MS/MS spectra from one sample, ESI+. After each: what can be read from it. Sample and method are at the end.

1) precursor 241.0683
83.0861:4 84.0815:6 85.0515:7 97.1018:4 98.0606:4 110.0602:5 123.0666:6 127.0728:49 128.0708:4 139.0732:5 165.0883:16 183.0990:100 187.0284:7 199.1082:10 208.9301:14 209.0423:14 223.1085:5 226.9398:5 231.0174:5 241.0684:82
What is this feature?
Mass differences fit CH4O to 209.0423. By mass alone: 123.0666 C5H7N4+. RT = 5.4 min

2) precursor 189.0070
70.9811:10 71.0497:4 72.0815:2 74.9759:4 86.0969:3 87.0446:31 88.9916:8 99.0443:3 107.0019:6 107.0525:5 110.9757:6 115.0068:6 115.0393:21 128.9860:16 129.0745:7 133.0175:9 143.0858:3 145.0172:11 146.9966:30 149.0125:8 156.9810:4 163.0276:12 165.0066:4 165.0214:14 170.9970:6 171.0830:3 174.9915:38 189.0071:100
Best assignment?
Likely calcium adduct ion: CaC6H8NO2Na+. (p = 0.61). RT = 5.4 min

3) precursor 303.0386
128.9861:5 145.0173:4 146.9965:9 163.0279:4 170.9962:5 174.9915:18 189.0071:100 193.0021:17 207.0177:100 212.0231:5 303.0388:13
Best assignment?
Reads as metal adduct ion. (p = 0.81). RT = 5.5 min

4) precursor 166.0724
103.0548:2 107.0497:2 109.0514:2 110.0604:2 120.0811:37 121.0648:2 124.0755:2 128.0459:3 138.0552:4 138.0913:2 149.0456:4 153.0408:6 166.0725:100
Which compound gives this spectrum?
Ion formula probably C6H8N5O+. RT = 5.5 min

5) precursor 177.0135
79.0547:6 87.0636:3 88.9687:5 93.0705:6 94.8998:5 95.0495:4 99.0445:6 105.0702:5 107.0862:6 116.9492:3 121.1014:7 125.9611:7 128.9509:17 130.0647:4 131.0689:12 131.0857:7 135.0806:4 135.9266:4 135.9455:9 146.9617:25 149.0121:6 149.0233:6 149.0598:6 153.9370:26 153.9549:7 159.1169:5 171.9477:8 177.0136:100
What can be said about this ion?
No confident match or formula. RT = 5.5 min

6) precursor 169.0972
70.0658:70[C4H8N+ pyrrolinium (proline/pyrrolidine immonium)] 72.0451:7[C3H6NO+ (C5H7NO lost)] 96.0812:4[C6H10N+ (C2H3NO2 lost)] 98.0605:20[C5H8NO+ (C3H5NO lost)] 141.1022:8[C7H13N2O+ (CO lost)] 151.0866:5[C8H11N2O+ (H2O lost)] 169.0971:100[precursor]
Identity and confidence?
[M+H]+ of C8H12N2O2, probably Cyclo(-Ala-Pro), CC1N=C(O)C2CCCN2C1=O. Likely class: Carboxylic acids and derivatives. (p = 0.71). RT = 5.5 min.
Ranked candidates for C8H12N2O2 [M+H]+: Cyclo(-Ala-Pro), CC1N=C(O)C2CCCN2C1=O 71% | something else 29%

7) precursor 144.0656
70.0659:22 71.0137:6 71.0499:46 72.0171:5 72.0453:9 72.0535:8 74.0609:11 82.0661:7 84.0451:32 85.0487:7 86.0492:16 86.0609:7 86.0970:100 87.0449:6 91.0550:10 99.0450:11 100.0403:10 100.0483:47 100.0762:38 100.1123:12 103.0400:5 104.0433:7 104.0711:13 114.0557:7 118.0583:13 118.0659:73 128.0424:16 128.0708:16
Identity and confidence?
The ion is C6H10NO3+. This scan alone may not settle the call. Some main peaks are unassigned, so the spectrum may be mixed. RT = 5.5 min

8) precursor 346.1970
72.0815:78[C4H10N+] 86.0970:100[C5H12N+] 185.1650:69[C10H21N2O+ (C5H7NO5 lost)] 213.1598:29[C11H21N2O2+ (C4H7NO4 lost)] 247.1289:10[C10H19N2O5+ (C5H9NO lost)]
Which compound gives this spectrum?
Likely formula C15H27N3O6 ([M+H]+, ion C15H28N3O6+). (p = 0.96). RT = 5.5 min.
Ranked candidates for C15H27N3O6 [M+H]+: Leu-Val-Asp, CC(C)CC(N)C(=O)NC(C(=O)NC(CC(=O)O)C(=O)O)C(C)C 30% | Ile-Val-Asp, CCC(C)C(N)C(=O)NC(C(=O)NC(CC(=O)O)C(=O)O)C(C)C 10% | something else 60%

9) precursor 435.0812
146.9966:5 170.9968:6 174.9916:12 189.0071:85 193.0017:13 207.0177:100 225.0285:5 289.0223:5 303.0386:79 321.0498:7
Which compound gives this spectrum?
Reads as metal adduct ion. (p = 0.71). RT = 5.5 min

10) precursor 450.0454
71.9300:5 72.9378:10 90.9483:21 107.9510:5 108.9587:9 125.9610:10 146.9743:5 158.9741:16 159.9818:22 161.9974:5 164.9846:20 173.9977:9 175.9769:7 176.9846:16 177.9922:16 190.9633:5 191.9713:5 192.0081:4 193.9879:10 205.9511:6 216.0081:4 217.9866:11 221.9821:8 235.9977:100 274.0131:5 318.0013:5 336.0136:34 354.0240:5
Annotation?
Reads as inorganic or metal-containing ion. (p = 0.80). RT = 5.5 min

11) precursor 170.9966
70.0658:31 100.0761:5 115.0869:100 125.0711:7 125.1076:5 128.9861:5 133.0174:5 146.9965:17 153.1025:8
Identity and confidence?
Not annotated. RT = 5.6 min

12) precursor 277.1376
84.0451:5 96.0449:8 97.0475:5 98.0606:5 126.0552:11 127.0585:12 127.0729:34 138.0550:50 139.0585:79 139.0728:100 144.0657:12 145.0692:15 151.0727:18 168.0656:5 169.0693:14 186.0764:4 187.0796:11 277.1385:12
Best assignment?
The ion at 139.0728 would be the monomer if this is a proton-bound dimer. By mass alone: 144.0657 C6H10NO3+, 98.0606 C5H8NO+, 96.0449 C5H6NO+. RT = 5.6 min

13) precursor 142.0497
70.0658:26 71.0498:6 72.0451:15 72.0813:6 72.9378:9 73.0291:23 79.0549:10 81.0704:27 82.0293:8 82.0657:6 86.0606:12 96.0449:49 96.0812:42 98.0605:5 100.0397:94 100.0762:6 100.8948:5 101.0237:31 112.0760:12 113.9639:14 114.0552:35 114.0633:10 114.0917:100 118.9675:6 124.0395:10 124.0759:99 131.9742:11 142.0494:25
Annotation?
The ion is C6H8NO3+. RT = 5.6 min

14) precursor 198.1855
70.0659:6[C4H8N+ (C8H16O lost)] 71.0866:6[C5H11+ (C7H13NO lost)] 72.0453:11[C3H6NO+ (C9H18 lost)] 81.0706:5[C6H9+ (C6H15NO lost)] 83.0861:63[C6H11+ (C6H13NO lost)] 86.0609:13[C4H8NO+ (C8H16 lost)] 86.0972:6[C5H12N+ (C7H12O lost)] 97.1017:29[C7H13+ (C5H11NO lost)] 100.0762:5[C5H10NO+ (C7H14 lost)] 114.0922:4[C6H12NO+ (C6H12 lost)] 116.9728:4 138.0555:5 140.0766:5 152.0708:7 156.1748:100[C10H22N+ (C2H2O lost)] 157.0381:5 166.0500:6 170.1180:5 198.1852:71[precursor]
What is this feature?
Likely formula C12H23NO ([M+H]+, ion C12H24NO+). (p = 0.84). RT = 5.6 min

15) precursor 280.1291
87.0559:29[C3H7N2O+ (C10H11NO3 lost)] 91.0548:31[C7H7+ (C6H11N3O4 lost)] 103.0547:9[C8H7+ (C5H11N3O4 lost)] 107.0496:5[C7H7O+ (C6H11N3O3 lost)] 120.0810:45[C8H10N+ (C5H8N2O4 lost)] 130.0651:9[C9H8N+ (C4H10N2O4 lost)] 131.0490:12[C9H7O+ (C4H11N3O3 lost)] 150.0774:43[C5H12NO4+ (C8H6N2 lost)] 157.0648:9[C11H9O+ (C2H9N3O3 lost)] 166.0863:23[C9H12NO2+ (C4H6N2O2 lost)] 172.0754:15[C11H10NO+ (C2H8N2O3 lost)] 174.0547:4[C10H8NO2+ (C3H10N2O2 lost)] 175.0867:54[C10H11N2O+ (C3H7NO3 lost)] 182.0602:16[C12H8NO+ (CH10N2O3 lost)] 200.0707:85[C12H10NO2+ (CH8N2O2 lost)] 217.0975:5[C12H13N2O2+ (CH5NO2 lost)] 219.0569:48 220.0603:100[C11H10NO4+ (C2H8N2 lost)] 221.0921:33[C11H13N2O3+ (C2H5NO lost)] 228.0654:5 234.1248:9[C12H16N3O2+ (CH2O2 lost)] 245.0921:9[C13H13N2O3+ (H2O + NH3 lost)] 246.0759:50 263.1029:21[C13H15N2O4+ (NH3 lost)]
Annotation?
Likely asparaginyl-phenylalanine, NC(=O)CC(N)C(=O)NC(Cc1ccccc1)C(=O)O or a close isomer (C13H17N3O4, [M+H]+). Likely class: Carboxylic acids and derivatives. (p = 0.83). RT = 5.6 min.
Ranked candidates for C13H17N3O4 [M+H]+: asparaginyl-phenylalanine, NC(=O)CC(N)C(=O)NC(Cc1ccccc1)C(=O)O 83% | something else 17%

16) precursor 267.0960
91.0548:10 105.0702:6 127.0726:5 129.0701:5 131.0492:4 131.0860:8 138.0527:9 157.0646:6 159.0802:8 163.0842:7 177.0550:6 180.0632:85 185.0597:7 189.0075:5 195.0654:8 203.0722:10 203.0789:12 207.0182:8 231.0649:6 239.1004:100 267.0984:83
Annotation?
Ion formula probably C12H15N2O5+. RT = 5.7 min

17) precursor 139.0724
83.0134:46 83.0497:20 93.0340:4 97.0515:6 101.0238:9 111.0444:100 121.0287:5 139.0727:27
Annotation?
Ion formula probably C4H7N6+. Possibly formed in the source. Some main peaks are unassigned, so the spectrum may be mixed. RT = 5.7 min

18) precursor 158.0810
70.0658:18[C4H8N+ (C3H4O3 lost)] 71.0498:25[C4H7O+ (C3H5NO2 lost)] 72.0532:28 74.0244:21[C2H4NO2+ (C5H8O lost)] 81.0342:9[C5H5O+ (C2H7NO2 lost)] 82.0374:31 86.0606:15[C4H8NO+ (C3H4O2 lost)] 88.0400:14[C3H6NO2+ (C4H6O lost)] 95.0497:18[C6H7O+ (CH5NO2 lost)] 98.0605:100[C5H8NO+ (C2H4O2 lost)] 100.0479:11 102.0525:10 110.0322:13 111.0448:11[C6H7O2+ (CH5NO lost)] 112.0221:13 112.0368:12 112.0477:44 112.0761:34[C6H10NO+ (CH2O2 lost)] 112.1125:20 113.0297:22 113.0602:22[C6H9O2+ (CH3NO lost)] 116.0711:24[C5H10NO2+ (C2H2O lost)] 125.0029:9 130.0654:9 140.0424:9 140.0707:57[C7H10NO2+ (H2O lost)] 141.0005:15 158.0815:54[precursor]
Annotation?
Likely formula C7H11NO3 ([M+H]+, ion C7H12NO3+). (p = 0.80). RT = 5.7 min

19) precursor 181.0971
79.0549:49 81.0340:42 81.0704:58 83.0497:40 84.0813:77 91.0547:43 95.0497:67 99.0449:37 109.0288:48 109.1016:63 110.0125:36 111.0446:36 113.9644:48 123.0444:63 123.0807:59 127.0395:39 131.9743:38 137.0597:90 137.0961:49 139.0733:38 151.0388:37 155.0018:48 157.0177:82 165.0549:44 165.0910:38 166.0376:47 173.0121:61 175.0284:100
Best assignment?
Ion formula probably C9H13N2O2+. RT = 5.7 min

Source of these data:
Organism listed for the study: Streptomyces
Instrument: Q Exactive
This injection: extract: methanol
Data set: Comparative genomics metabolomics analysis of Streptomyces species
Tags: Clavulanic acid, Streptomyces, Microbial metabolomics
